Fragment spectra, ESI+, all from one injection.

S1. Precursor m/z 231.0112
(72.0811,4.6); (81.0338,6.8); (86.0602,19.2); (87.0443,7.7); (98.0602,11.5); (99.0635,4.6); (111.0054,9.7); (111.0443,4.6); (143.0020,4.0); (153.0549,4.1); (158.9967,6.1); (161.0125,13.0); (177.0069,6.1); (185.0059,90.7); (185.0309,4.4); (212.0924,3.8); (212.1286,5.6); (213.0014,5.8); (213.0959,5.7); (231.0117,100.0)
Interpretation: Tentatively Hydroxycitric acid, O=C(O)CC(O)(C(=O)O)C(O)C(=O)O (C6H8O8, [M+Na]+). Elutes at 0.6 min.
Structure candidates for C6H8O8 [M+Na]+, most likely first: Hydroxycitric acid, O=C(O)CC(O)(C(=O)O)C(O)C(=O)O: 59%; (2,3-diformyloxy-2,3-dihydroxypropyl) formate, O=COCC(O)(OC=O)C(O)OC=O: 4%; not listed: 37%
Fragment ions: m/z 231.0117 C6H8NaO8+ (precursor); m/z 213.0014 C6H6NaO7+ (loss of H2O); m/z 185.0059 C5H6NaO6+ (loss of CH2O2); m/z 111.0054 C3H4NaO3+

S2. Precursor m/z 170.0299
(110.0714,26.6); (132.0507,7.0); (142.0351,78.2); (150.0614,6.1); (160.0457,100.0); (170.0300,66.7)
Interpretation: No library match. Formula: undetermined. Neutral losses: CO to 142.0351. Elutes at 0.9 min.

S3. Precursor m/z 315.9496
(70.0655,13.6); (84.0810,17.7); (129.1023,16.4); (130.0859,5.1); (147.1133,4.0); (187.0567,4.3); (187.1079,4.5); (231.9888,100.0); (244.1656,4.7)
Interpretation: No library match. Formula: undetermined. Small ions: 84.0810 C5H10N+, 70.0655 C4H8N+. Often a marker: 84.0810 (lysine or pipecolate immonium); isomers are possible. Elutes at 1.1 min.

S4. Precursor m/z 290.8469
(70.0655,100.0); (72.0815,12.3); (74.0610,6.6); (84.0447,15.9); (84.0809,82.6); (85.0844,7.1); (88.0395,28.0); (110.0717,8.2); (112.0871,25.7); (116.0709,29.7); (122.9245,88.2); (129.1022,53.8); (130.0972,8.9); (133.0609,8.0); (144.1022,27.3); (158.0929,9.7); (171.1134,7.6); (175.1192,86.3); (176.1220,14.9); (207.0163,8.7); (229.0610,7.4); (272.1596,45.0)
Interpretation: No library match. Formula: undetermined. Small ions: 88.0395 C3H6NO2+, 84.0809 C5H10N+, 84.0447 C4H6NO+, 72.0815 C4H10N+, 70.0655 C4H8N+. Often a marker: 84.0809 (lysine or pipecolate immonium), 84.0447 (glutamate or glutamine fragment), 70.0655 (proline immonium); isomers are possible. Elutes at 1.1 min.

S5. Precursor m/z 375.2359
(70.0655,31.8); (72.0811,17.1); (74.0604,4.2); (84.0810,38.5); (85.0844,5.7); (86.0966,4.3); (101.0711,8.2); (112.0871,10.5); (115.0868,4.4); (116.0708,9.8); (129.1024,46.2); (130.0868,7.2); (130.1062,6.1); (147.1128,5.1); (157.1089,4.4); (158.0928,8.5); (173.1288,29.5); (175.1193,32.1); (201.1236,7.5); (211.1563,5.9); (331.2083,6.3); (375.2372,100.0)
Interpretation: [M+H]+ of C15H30N6O5; a weak lead is threonylvalylarginine, CC(C)C(NC(=O)C(N)C(C)O)C(=O)NC(CCCN=C(N)N)C(=O)O or something close to it. Class: Polypeptides. Elutes at 1.2 min.
Structure candidates for C15H30N6O5 [M+H]+, most likely first: threonylvalylarginine, CC(C)C(NC(=O)C(N)C(C)O)C(=O)NC(CCCN=C(N)N)C(=O)O: 39%; not listed: 61%
Fragment ions: m/z 375.2372 C15H31N6O5+ (precursor); m/z 331.2083 C13H27N6O4+ (loss of C2H4O); m/z 211.1563 C10H19N4O+; m/z 201.1236 C9H17N2O3+; m/z 175.1193 C6H15N4O2+; m/z 173.1288 C8H17N2O2+; m/z 158.0928 C6H12N3O2+; m/z 157.1089 C6H13N4O+; m/z 147.1128 C6H15N2O2+; m/z 130.0868 C6H12NO2+; m/z 129.1024 C6H13N2O+; m/z 116.0708 C5H10NO2+; m/z 115.0868 C5H11N2O+; m/z 112.0871 C5H10N3+; m/z 101.0711 C4H9N2O+; m/z 86.0966 C5H12N+; m/z 84.0810 C5H10N+; m/z 74.0604 C3H8NO+; m/z 72.0811 C4H10N+; m/z 70.0655 C4H8N+

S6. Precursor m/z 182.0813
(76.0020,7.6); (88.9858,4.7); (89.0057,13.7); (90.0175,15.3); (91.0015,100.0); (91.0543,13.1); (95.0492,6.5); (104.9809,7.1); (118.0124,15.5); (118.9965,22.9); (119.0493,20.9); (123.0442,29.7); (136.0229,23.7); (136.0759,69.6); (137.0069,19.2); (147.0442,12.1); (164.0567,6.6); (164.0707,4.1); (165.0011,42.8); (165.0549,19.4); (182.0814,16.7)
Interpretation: Composition C9H12NO3+; not identified further. Much of the strong signal is not assigned to this ion. Elutes at 1.7 min.

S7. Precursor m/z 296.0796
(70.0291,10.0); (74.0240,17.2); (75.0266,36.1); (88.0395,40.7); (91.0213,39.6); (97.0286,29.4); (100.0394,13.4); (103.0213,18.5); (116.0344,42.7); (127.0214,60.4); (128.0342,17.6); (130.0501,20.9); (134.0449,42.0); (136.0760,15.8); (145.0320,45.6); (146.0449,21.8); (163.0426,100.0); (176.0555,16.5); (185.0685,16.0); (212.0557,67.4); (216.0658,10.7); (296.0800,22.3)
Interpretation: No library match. Ranked ion formulas (unconfirmed): C10H18NO7S+, score 0.88. If right, neutral C10H17NO7S, [M+H]+. Assuming C10H18NO7S+: fragments: 212.0557 C9H10NO5+, 176.0555 C6H10NO5+, 163.0426 C6H11O3S+, 146.0449 C5H8NO4+, 145.0320 C6H9O2S+, 136.0760 C8H10NO+, 134.0449 C4H8NO4+, 130.0501 C5H8NO3+, 128.0342 C5H6NO3+, 127.0214 C6H7OS+, 116.0344 C4H6NO3+, 103.0213 C4H7OS+, 100.0394 C4H6NO2+, 97.0286 C5H5O2+, 91.0213 C3H7OS+, 88.0395 C3H6NO2+, 75.0266 C3H7S+, 74.0240 C2H4NO2+, 70.0291 C3H4NO+. Elutes at 2.6 min.

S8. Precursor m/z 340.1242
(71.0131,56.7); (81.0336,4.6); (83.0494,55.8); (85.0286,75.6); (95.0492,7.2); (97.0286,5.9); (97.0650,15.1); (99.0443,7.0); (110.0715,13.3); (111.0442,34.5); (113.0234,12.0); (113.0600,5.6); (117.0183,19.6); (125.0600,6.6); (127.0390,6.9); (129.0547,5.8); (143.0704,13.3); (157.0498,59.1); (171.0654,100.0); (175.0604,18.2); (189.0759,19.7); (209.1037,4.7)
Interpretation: Ion C12H22NO10+, likely [M+NH4]+ of C12H18O10; structure open. Elutes at 2.6 min.
Structure candidates for C12H18O10 [M+NH4]+, most likely first: Lepidimoic acid, CC1OC(O)C(OC2OC(C(=O)O)=CC(O)C2O)C(O)C1O: 17%; CC(O)C(O)C(O)C(C=O)OC1OC(C(=O)O)=CC(O)C1O: 3%; not listed: 80%
Fragment ions: m/z 189.0759 C8H13O5+; m/z 175.0604 C7H11O5+; m/z 171.0654 C8H11O4+; m/z 157.0498 C7H9O4+; m/z 143.0704 C7H11O3+; m/z 129.0547 C6H9O3+; m/z 127.0390 C6H7O3+; m/z 125.0600 C7H9O2+; m/z 117.0183 C4H5O4+; m/z 113.0600 C6H9O2+; m/z 113.0234 C5H5O3+; m/z 111.0442 C6H7O2+; m/z 99.0443 C5H7O2+; m/z 97.0650 C6H9O+; m/z 97.0286 C5H5O2+; m/z 95.0492 C6H7O+; m/z 85.0286 C4H5O2+; m/z 83.0494 C5H7O+; m/z 81.0336 C5H5O+; m/z 71.0131 C3H3O2+

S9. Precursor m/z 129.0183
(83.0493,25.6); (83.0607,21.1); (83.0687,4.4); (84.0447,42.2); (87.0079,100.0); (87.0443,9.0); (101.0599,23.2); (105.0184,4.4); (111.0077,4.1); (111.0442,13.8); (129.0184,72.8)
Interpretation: Ion formula probably C5H5O4+. Elutes at 3.7 min.

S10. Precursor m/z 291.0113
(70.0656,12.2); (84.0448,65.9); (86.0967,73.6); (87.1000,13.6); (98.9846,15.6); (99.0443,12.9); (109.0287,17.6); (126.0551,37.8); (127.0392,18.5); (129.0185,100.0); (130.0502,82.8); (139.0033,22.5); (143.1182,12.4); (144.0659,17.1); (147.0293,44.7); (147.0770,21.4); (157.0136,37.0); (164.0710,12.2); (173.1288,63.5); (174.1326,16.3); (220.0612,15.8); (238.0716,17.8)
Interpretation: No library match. Formula: undetermined. Small ions: 157.0136 C6H5O5+, 130.0502 C5H8NO3+, 109.0287 C6H5O2+, 86.0967 C5H12N+, 84.0448 C4H6NO+, 70.0656 C4H8N+. Often a marker: 86.0967 (leucine or isoleucine immonium), 84.0448 (glutamate or glutamine fragment); isomers are possible. Elutes at 3.7 min.

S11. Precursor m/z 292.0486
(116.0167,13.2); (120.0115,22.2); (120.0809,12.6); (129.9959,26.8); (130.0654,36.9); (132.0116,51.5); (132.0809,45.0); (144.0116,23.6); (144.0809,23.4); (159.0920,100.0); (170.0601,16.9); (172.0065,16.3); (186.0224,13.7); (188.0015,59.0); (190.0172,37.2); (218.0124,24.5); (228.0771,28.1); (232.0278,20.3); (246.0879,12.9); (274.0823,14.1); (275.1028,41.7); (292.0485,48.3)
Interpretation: Ion formula probably C10H14NO7S+. This scan alone may not settle the call. Elutes at 4.5 min.
Fragment ions: m/z 292.0485 C10H14NO7S+ (precursor); m/z 232.0278 C8H10NO5S+ (loss of C2H4O2); m/z 218.0124 C7H8NO5S+ (loss of C3H6O2); m/z 190.0172 C6H8NO4S+; m/z 188.0015 C6H6NO4S+; m/z 186.0224 C7H8NO3S+; m/z 172.0065 C6H6NO3S+; m/z 144.0809 C10H10N+; m/z 144.0116 C5H6NO2S+; m/z 132.0809 C9H10N+; m/z 132.0116 C4H6NO2S+; m/z 130.0654 C9H8N+; m/z 129.9959 C4H4NO2S+; m/z 120.0809 C8H10N+; m/z 120.0115 C3H6NO2S+; m/z 116.0167 C4H6NOS+

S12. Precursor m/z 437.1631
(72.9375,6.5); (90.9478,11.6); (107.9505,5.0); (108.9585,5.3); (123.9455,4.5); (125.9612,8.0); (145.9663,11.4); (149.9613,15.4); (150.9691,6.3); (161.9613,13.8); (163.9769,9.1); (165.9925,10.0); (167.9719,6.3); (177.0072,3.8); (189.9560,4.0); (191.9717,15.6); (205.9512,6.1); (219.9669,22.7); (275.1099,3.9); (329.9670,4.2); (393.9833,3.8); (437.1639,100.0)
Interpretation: Likely iron adduct ion: FeC16H35N3O5S+. Elutes at 4.8 min.

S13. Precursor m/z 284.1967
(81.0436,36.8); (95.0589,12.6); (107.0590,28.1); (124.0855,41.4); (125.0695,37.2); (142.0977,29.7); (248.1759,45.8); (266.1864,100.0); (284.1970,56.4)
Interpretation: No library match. Formula: undetermined. Neutral losses: H2O to 266.1864, 2 H2O to 248.1759. Small ions: 142.0977 C6H12N3O+. Elutes at 5.3 min.

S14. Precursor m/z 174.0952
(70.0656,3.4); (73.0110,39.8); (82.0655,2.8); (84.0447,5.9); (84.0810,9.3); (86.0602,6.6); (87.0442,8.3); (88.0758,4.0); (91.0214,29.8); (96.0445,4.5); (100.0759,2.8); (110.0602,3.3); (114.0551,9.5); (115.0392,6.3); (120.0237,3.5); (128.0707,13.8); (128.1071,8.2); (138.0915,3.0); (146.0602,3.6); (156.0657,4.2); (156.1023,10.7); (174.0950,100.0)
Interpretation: Ion formula probably C8H16NOS+. Elutes at 7.2 min.
Fragment ions: m/z 174.0950 C8H16NOS+ (precursor); m/z 138.0915 C8H12NO+ (loss of H4S); m/z 128.1071 C7H14NO+ (loss of CH2S); m/z 110.0602 C6H8NO+ (loss of C2H8S); m/z 100.0759 C5H10NO+ (loss of C3H6S); m/z 96.0445 C5H6NO+ (loss of C3H10S); m/z 91.0214 C3H7OS+ (loss of C5H9N); m/z 88.0758 C4H10NO+ (loss of C4H6S); m/z 86.0602 C4H8NO+ (loss of C4H8S); m/z 84.0810 C5H10N+ (loss of C3H6OS); m/z 84.0447 C4H6NO+ (loss of C4H10S); m/z 82.0655 C5H8N+ (loss of C3H8OS); m/z 73.0110 C3H5S+; m/z 70.0656 C4H8N+

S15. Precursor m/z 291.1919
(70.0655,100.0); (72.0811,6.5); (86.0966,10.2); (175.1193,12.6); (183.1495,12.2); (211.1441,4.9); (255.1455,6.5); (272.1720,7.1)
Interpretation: Ion formula probably C13H27N2O5+. This ion alone may not settle the call. Elutes at 7.5 min.
Fragment ions: m/z 211.1441 C11H19N2O2+ (loss of C2H8O3); m/z 183.1495 C10H19N2O+; m/z 86.0966 C5H12N+; m/z 72.0811 C4H10N+; m/z 70.0655 C4H8N+

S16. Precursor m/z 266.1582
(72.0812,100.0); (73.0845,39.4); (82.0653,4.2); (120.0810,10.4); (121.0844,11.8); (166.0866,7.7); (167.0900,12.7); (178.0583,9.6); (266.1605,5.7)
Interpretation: [M+H]+ of C14H20N2O3; probably Valylphenylalanine, CC(C)C(N)C(=O)NC(Cc1ccccc1)C(=O)O or a near isomer. Class: Carboxylic acids and derivatives. What was isolated is the M+1 isotope of that ion. Elutes at 7.7 min.

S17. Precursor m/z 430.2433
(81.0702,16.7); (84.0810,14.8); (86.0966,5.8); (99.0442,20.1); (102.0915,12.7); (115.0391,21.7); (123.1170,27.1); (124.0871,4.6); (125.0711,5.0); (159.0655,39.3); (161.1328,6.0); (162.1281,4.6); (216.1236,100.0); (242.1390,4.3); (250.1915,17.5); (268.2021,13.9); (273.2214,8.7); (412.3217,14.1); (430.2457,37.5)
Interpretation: [M+H]+ of C21H35NO8, probably COC(=O)CCC(=O)OCCN1C(C)(C)CC(OC(=O)CCC(=O)OC)CC1(C)C. Elutes at 8.3 min.
Structure candidates for C21H35NO8 [M+H]+, most likely first: COC(=O)CCC(=O)OCCN1C(C)(C)CC(OC(=O)CCC(=O)OC)CC1(C)C: 74%; not listed: 26%
Fragment ions: m/z 430.2457 C21H36NO8+ (precursor); m/z 273.2214 C19H29O+; m/z 242.1390 C12H20NO4+; m/z 216.1236 C10H18NO4+; m/z 162.1281 C11H16N+; m/z 161.1328 C12H17+; m/z 159.0655 C7H11O4+ (piece *CCOC(=O)CCC(=O)OC); m/z 123.1170 C9H15+; m/z 115.0391 C5H7O3+ (piece *C(=O)CCC(=O)OC); m/z 102.0915 C5H12NO+; m/z 99.0442 C5H7O2+; m/z 86.0966 C5H12N+; m/z 84.0810 C5H10N+ tetrahydropyridinium (piperidine type); m/z 81.0702 C6H9+

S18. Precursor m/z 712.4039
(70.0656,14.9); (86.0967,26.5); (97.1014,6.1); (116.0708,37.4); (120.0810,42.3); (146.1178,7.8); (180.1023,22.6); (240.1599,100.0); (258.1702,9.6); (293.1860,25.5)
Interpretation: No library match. Formula: undetermined. Small ions: 146.1178 C7H16NO2+, 120.0810 C8H10N+, 116.0708 C5H10NO2+, 97.1014 C7H13+, 86.0967 C5H12N+, 70.0656 C4H8N+. Often a marker: 120.0810 (phenylalanine immonium), 86.0967 (leucine or isoleucine immonium); isomers are possible. Elutes at 8.4 min.

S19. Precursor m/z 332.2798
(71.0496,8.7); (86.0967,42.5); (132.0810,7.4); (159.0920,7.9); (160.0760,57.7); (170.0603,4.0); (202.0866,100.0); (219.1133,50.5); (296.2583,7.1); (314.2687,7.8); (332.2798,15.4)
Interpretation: Composition C18H38NO4+; not identified further. This scan alone may not settle the call. Much of the strong signal is not assigned to this ion. Elutes at 8.4 min.

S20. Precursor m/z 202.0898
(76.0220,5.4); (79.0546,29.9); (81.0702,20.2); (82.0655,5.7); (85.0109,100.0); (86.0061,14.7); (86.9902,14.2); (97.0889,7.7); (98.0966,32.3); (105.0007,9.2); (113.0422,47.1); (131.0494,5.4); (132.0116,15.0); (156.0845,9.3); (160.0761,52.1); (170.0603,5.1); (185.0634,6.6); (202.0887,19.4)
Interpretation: Ion C9H16NO2S+, likely [M+H]+ of C9H15NO2S; structure open. Elutes at 8.5 min.
Structure candidates for C9H15NO2S [M+H]+, most likely first: C=CCCCC1NC(C(=O)O)CS1 (in silico): 14%; not listed: 86%
Fragment ions: m/z 202.0887 C9H16NO2S+ (precursor); m/z 185.0634 C9H13O2S+ (loss of NH3); m/z 156.0845 C8H14NS+ (loss of CH2O2); m/z 132.0116 C4H6NO2S+ (loss of C5H10); m/z 113.0422 C6H9S+ (loss of C3H7NO2); m/z 105.0007 C3H5O2S+ (loss of C6H11N); m/z 98.0966 C6H12N+; m/z 86.9902 C3H3OS+; m/z 86.0061 C3H4NS+; m/z 85.0109 C4H5S+; m/z 82.0655 C5H8N+; m/z 81.0702 C6H9+; m/z 79.0546 C6H7+; m/z 76.0220 C2H6NS+

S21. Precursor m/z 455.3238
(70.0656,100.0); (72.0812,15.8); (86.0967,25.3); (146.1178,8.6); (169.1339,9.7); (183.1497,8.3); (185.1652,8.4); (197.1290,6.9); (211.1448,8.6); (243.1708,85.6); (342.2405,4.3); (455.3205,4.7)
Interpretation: Ion C23H43N4O5+, likely [M+H]+ of C23H42N4O5; structure open. Class: Polypeptides. This scan alone may not settle the call. Elutes at 8.6 min.
Fragment ions: m/z 455.3205 C23H43N4O5+ (precursor); m/z 243.1708 C12H23N2O3+; m/z 211.1448 C11H19N2O2+; m/z 197.1290 C10H17N2O2+; m/z 185.1652 C10H21N2O+; m/z 183.1497 C10H19N2O+; m/z 169.1339 C9H17N2O+; m/z 146.1178 C7H16NO2+; m/z 86.0967 C5H12N+; m/z 72.0812 C4H10N+; m/z 70.0656 C4H8N+

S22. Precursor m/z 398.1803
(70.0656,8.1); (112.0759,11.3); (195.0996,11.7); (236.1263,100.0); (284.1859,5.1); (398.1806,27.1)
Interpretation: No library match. Ranked ion formulas (unconfirmed): C19H28NO8+, score 0.31. Neutral losses: C6H10O5 to 236.1263, C8H13NO5 to 195.0996. Small ions: 112.0759 C6H10NO+, 70.0656 C4H8N+. Elutes at 8.9 min.

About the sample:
Source: Solanum lycopersicum
Mass spectrometer: Q Exactive
Method: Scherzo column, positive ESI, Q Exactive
Material: Locular Tissue
Extract: methanol-water (1:1)
Dataset: Tomato Endophyte Positive Mode
